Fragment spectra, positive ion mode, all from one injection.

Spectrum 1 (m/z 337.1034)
68.0641;5% | 71.0856;9% C5H11+ | 73.0288;7% C3H5O2+ | 89.0595;6% | 101.0599;8% C5H9O2+ | 151.0969;10%
296.1497;12% | 337.1041;100% precursor
Identity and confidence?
Tentative composition C18H18NaO5+. This scan alone may not settle the call. RT 6.2 min.

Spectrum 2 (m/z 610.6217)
281.2938;37% | 282.2780;100% C18H36NO+ | 283.2833;17% | 299.3056;23% C18H39N2O+ | 309.3253;38% C20H41N2+ | 310.3090;96%
311.3133;10% | 327.3373;26% C20H43N2O+ | 565.5696;35% C36H73N2O2+ (loss of C2H7N) | 566.5699;10%
Best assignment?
Tentative composition C38H80N3O2+. Another ion of the same compound would help confirm this. RT 6.2 min.

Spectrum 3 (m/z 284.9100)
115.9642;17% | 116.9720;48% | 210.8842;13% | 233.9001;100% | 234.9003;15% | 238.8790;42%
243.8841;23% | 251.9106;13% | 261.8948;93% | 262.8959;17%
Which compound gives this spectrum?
Likely inorganic or metal-containing ion. RT 6.3 min.

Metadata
Organism or sample type: Homo sapiens
Instrument: Q Exactive
Sample metadata: method: C18 reverse phase, positive ESI, Q Exactive; material: oral cavity swab; extract: ethanol-water (9:1); time: day 9
